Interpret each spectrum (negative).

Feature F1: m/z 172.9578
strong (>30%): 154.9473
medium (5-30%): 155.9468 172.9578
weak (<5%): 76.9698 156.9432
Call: Formula candidates: C5H2ClN2OS-, score 0.41. Mass differences fit H2O to 154.9473. Eluted at 12 s. Collision energy 30.

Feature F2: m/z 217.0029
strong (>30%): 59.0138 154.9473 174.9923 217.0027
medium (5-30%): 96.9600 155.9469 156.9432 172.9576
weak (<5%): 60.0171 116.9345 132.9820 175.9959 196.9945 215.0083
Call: Mass differences fit C2H2O to 174.9923. By mass alone: 59.0138 C2H3O2-. Eluted at 13 s. Collision energy 30.

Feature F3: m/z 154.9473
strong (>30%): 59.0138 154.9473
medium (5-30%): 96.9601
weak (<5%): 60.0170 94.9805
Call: C2H3O4S2-; most likely C2H4O4S2 as [M-H]-. No structure assigned. This scan alone may not settle the call. The spectrum may be mixed. Eluted at 12 s. Collision energy 30.
Peaks: 59.0138: C2H3O2- (O2S2 lost) | 96.9601: HO4S- (C2H2S lost) | 154.9473: C2H3O4S2- precursor

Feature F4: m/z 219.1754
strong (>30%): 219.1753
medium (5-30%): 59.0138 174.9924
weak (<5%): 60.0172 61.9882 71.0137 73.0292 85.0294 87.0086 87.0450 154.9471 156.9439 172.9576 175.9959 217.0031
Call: Unknown. Eluted at 14 s. Collision energy 30.

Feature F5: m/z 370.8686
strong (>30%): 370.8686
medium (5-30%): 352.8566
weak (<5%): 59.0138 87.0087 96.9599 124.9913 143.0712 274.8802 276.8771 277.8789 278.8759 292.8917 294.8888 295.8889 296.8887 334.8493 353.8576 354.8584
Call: Likely inorganic or metal-containing ion. Eluted at 14 s. Collision energy 30.

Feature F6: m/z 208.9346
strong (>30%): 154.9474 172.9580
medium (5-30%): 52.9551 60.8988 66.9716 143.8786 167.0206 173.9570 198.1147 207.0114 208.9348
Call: Likely inorganic or metal-containing ion. Eluted at 11 s. Collision energy 30.

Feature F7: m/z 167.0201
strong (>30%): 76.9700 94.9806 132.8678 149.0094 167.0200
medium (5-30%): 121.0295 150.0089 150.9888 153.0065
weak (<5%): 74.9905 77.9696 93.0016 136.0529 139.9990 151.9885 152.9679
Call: Reads as magnesium adduct ion (MgC3H10NO3Cl-). This scan alone may not settle the call. Eluted at 13 s. Collision energy 30.

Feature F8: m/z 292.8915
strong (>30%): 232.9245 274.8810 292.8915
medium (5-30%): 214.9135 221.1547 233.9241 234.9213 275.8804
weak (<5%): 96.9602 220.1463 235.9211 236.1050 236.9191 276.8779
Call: Likely inorganic or metal-containing ion. Eluted at 13 s. Collision energy 30.

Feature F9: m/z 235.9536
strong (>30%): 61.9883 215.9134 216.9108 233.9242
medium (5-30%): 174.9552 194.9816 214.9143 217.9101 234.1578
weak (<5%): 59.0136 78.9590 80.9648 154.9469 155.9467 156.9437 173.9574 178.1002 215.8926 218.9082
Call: Likely inorganic or metal-containing ion. Eluted at 11 s. Collision energy 30.

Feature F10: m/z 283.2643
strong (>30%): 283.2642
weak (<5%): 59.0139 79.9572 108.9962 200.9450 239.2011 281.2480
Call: C18H35O2-; most likely C18H36O2 as [M-H]-. No structure assigned. Eluted at 13 s. Collision energy 30.

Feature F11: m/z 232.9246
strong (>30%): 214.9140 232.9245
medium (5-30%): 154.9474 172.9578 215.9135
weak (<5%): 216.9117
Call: Likely inorganic or metal-containing ion. Eluted at 12 s. Collision energy 30.

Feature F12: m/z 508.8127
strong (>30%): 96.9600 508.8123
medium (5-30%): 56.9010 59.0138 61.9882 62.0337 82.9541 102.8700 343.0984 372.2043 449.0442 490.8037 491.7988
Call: Likely inorganic or metal-containing ion. Eluted at 12 s. Collision energy 30.

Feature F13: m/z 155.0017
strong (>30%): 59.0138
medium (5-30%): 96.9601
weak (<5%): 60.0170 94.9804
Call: Formula candidates: C3H7O5S-, score 0.90; C5H4N2O2P-, score 0.10. If right, neutral C3H8O5S, [M-H]-. If C3H7O5S-: assigned ions: 96.9601 HO4S-, 59.0138 C2H3O2-. The spectrum may be mixed. Eluted at 12 s. Collision energy 30.

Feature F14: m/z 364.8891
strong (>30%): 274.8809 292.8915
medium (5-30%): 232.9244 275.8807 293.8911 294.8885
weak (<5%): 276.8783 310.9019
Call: Likely inorganic or metal-containing ion. Eluted at 13 s. Collision energy 30.

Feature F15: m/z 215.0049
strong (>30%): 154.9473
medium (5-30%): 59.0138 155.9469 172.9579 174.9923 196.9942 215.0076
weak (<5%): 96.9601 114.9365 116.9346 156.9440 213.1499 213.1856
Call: Formula candidates: C8H8ClN2OS-, score 0.52; C5H11O5S2-, score 0.24. If right, neutral C8H9ClN2OS, [M-H]-. If C8H8ClN2OS-: fragments: 196.9942 C8H6ClN2S-, 172.9579 C5H2ClN2OS-. Mass differences fit H2O to 196.9942, C3H6 to 172.9579. Eluted at 14 s. Collision energy 30.

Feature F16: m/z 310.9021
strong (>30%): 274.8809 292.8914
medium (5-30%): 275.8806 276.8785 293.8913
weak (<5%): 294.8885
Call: Likely inorganic or metal-containing ion. Eluted at 13 s. Collision energy 30.

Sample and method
Organism or sample type: Homo sapiens
Acquired on: Thermo Q Exactive Orbitrap
Clinical group: healthy control
Material: blood serum
This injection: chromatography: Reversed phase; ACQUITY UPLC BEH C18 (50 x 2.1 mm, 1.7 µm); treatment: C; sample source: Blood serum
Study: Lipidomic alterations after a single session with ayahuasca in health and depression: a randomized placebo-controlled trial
